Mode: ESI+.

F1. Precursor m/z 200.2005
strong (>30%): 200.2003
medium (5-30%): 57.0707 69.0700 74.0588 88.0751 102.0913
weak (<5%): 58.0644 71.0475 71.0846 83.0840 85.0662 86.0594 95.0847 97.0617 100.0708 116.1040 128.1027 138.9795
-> [M+H]+ of C12H25NO; probably Dodecanamide, CCCCCCCCCCCC(N)=O or a near isomer. (p = 0.75). Elutes at 15.9 min.
Chance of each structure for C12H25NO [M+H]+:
  Dodecanamide, CCCCCCCCCCCC(N)=O (0.75)
  something else (0.25)
Annotated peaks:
  57.0707 C4H9+
  58.0644 C3H8N+
  69.0700 C5H9+
  71.0846 C5H11+
  74.0588 C3H8NO+
  86.0594 C4H8NO+
  88.0751 C4H10NO+
  95.0847 C7H11+
  102.0913 C5H12NO+ (loss of C7H14)
  200.2003 C12H26NO+ (precursor)

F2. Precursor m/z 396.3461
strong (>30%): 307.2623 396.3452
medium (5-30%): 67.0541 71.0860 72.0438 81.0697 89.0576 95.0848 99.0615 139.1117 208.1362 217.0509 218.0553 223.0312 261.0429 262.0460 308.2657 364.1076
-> Tentative composition C24H46NO3+. (p = 0.62). Elutes at 15.9 min.
Annotated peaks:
  67.0541 C5H7+
  71.0860 C5H11+
  72.0438 C3H6NO+
  81.0697 C6H9+
  95.0848 C7H11+
  139.1117 C9H15O+
  307.2623 C20H35O2+ (loss of C4H11NO)
  396.3452 C24H46NO3+ (precursor)

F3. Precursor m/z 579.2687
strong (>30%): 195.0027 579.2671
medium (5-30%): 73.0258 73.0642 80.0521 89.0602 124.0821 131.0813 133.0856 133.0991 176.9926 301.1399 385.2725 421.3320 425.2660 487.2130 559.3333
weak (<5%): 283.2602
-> A weak lead: LPG 22:6, C28H45O9P, [M+Na]+. Another ion of the same compound would help confirm this. (p = 0.55). Elutes at 16.3 min.
Annotated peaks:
  73.0642 C4H9O+
  89.0602 C4H9O2+
  133.0856 C6H13O3+
  176.9926 C3H7NaO5P+
  195.0027 C3H9NaO6P+
  283.2602 C18H35O2+
  385.2725 C25H37O3+
  421.3320 C26H45O4+
  579.2671 C28H45NaO9P+ (precursor)

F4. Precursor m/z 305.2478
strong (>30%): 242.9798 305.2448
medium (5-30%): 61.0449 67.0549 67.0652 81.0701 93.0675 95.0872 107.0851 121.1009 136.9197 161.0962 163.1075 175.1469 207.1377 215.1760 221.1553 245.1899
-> The ion is C20H33O2+. Elutes at 15.9 min.

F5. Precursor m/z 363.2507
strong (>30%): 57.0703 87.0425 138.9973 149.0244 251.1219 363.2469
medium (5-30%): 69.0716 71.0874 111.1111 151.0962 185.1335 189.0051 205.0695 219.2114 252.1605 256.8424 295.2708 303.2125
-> Unassigned. Elutes at 16.4 min.

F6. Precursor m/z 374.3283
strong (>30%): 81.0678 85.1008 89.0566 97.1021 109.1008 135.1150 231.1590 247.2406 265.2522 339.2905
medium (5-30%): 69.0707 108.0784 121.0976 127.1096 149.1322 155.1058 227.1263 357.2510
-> Tentative composition C21H44NO4+. A better scan would help confirm this. Elutes at 16.4 min.

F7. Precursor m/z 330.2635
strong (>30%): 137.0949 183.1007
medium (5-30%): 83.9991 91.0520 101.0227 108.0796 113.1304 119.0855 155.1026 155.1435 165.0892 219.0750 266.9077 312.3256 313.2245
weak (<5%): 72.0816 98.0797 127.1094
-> Tentative composition C18H36NO4+. Some main peaks are unassigned, so the spectrum may be mixed. Elutes at 16.3 min.

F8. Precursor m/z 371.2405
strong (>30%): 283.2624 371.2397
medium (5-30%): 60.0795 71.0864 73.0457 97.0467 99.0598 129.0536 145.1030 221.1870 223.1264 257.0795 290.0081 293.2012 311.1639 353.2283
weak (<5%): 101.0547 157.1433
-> Unassigned. Elutes at 16.1 min.

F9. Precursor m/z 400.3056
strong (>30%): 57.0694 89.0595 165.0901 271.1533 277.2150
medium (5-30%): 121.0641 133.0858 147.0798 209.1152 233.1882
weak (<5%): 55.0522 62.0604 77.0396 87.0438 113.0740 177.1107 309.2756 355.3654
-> Likely Triton X-45(n=4), CC(C)(C)CC(C)(C)c1ccc(OCCOCCOCCOCCO)cc1 (C22H38O5, [M+NH4]+). (p = 0.78). Elutes at 16.5 min.
Chance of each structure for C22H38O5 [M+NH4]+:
  Triton X-45(n=4), CC(C)(C)CC(C)(C)c1ccc(OCCOCCOCCOCCO)cc1 (0.78)
  something else (0.22)
Annotated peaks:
  57.0694 C4H9+
  121.0641 C8H9O+
  147.0798 C10H11O+
  165.0901 C10H13O2+
  209.1152 C12H17O3+
  271.1533 C14H23O5+

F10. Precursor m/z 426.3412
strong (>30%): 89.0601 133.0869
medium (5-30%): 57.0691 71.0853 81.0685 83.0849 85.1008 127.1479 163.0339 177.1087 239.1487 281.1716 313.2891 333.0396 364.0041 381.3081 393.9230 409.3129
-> [M+NH4]+ of C21H44O7; a weak lead is CCCCCCCCCOCCOCCOCCOCCOCCOCCO or something close to it. (p = 0.51). Elutes at 16.0 min.
Chance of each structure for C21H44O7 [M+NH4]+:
  CCCCCCCCCOCCOCCOCCOCCOCCOCCO (0.37)
  CC(C)CCCCCCOCCOCCOCCOCCOCCOCCO (in silico) (0.04)
  something else (0.59)
Annotated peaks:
  57.0691 C4H9+
  71.0853 C5H11+
  81.0685 C6H9+
  83.0849 C6H11+
  85.1008 C6H13+
  89.0601 C4H9O2+
  127.1479 C9H19+
  239.1487 C10H23O6+
  409.3129 C21H45O7+ (loss of NH3)

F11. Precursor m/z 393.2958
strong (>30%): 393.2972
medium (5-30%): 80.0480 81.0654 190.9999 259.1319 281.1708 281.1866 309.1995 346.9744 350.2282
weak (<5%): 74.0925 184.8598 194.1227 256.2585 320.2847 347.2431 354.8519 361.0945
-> The ion is C22H42NaO4+. Another ion of the same compound would help confirm this. Elutes at 15.9 min.

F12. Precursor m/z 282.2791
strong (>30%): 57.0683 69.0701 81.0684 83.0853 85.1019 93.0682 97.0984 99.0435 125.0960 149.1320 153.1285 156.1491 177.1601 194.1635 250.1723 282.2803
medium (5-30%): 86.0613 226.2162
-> The ion is C18H36NO+. A better scan would help confirm this. Some main peaks are unassigned, so the spectrum may be mixed. Elutes at 15.9 min.

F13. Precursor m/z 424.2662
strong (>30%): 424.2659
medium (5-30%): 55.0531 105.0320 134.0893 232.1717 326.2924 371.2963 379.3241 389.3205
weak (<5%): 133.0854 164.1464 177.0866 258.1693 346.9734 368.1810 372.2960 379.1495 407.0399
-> Unknown. Elutes at 16.3 min.

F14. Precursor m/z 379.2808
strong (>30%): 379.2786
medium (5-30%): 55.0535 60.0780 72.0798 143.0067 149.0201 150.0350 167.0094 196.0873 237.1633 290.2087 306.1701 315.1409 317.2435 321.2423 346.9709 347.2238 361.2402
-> Tentative composition C21H40NaO4+. Another ion of the same compound would help confirm this. Elutes at 16.3 min.

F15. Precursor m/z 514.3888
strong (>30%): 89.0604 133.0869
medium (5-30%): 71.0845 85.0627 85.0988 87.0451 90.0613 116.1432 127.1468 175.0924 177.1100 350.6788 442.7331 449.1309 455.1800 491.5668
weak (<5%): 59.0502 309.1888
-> No confident match or formula. Elutes at 16.1 min.

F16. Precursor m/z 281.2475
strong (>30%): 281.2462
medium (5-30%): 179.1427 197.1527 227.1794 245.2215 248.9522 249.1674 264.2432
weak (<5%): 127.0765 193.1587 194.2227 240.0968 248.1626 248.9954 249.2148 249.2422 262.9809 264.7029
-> Tentative composition C18H33O2+. A better scan would help confirm this. Elutes at 16.1 min.

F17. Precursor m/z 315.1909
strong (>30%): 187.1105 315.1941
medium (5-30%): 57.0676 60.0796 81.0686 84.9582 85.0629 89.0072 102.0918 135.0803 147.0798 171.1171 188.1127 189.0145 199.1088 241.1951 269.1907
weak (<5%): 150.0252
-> Tentative formulas, best first: C15H27N2O5+ (45% of fragment height). Elutes at 16.0 min.

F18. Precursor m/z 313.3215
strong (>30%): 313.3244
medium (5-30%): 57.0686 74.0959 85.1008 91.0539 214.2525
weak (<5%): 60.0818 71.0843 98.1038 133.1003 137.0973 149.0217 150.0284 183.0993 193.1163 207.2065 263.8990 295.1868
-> Tentative formulas, best first: C19H41N2O+ (51% of fragment height). The first would be C19H40N2O as [M+H]+. Assuming C19H41N2O+: peaks explained: 214.2525 C14H32N+, 133.1003 C10H13+, 91.0539 C7H7+, 85.1008 C6H13+, 74.0959 C4H12N+, 71.0843 C5H11+, 57.0686 C4H9+. Elutes at 16.3 min.

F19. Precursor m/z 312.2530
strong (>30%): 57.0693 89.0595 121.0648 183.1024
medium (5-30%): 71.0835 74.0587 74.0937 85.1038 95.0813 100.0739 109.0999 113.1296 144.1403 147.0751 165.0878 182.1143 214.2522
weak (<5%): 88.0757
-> C18H34NO3+; most likely C18H30O3 as [M+NH4]+. No structure assigned. A better scan would help confirm this. (p = 0.91). Elutes at 16.4 min.
Chance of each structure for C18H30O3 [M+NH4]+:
  NP-40, CC(C)(C)CC(C)(C)c1ccc(OCCOCCO)cc1 (0.47)
  2-[2-[2-(2,4,4-trimethylpentan-2-yl)phenoxy]ethoxy]ethanol, CC(C)(C)CC(C)(C)c1ccccc1OCCOCCO (0.04)
  something else (0.49)
Annotated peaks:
  57.0693 C4H9+
  109.0999 C8H13+
  121.0648 C8H9O+
  214.2522 C14H32N+ (loss of C4H2O3)

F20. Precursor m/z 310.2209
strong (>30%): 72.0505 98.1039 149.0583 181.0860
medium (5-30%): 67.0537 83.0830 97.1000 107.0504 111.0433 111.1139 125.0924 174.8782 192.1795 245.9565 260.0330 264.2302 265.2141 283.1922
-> No confident match or formula. Elutes at 16.4 min.

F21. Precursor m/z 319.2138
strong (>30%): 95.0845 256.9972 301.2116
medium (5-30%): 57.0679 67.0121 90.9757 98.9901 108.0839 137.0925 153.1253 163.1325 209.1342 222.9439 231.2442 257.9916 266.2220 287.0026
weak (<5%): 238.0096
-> Not annotated. Elutes at 16.3 min.

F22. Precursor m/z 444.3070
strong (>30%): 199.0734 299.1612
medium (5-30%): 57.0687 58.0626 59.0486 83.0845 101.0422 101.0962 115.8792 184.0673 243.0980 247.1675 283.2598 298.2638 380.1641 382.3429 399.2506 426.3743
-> Tentative composition C20H47NO7P+. A better scan would help confirm this. Elutes at 16.1 min.

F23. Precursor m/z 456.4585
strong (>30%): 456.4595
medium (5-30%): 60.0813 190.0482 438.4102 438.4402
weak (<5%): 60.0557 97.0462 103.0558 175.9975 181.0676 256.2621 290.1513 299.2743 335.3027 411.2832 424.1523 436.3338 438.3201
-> Unknown. Elutes at 16.3 min.

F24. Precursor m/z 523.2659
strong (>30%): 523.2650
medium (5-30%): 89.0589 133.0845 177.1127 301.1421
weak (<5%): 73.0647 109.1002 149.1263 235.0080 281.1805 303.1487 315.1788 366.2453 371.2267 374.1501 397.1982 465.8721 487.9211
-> No confident match or formula. Elutes at 15.9 min.

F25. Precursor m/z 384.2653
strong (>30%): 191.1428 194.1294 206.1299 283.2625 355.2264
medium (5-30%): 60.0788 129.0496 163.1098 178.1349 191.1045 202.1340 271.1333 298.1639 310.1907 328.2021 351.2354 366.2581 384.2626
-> Tentative formulas, best first: C21H39NO3P+ (65% of fragment height). Mass differences fit C4H8 to 328.2021. Elutes at 16.2 min.

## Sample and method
Organism or sample type: Mus musculus
Mass spectrometer: 6545 Q-TOF LC/MS
Run details: treatment: sham (no EV treatment); latitude and longitude as deposited: 40.00 N, 83.02 W; material: bronchoalveolar lavage fluid; health: ARDS model; extract: chloroform-methanol-water (1:3:1)
Project: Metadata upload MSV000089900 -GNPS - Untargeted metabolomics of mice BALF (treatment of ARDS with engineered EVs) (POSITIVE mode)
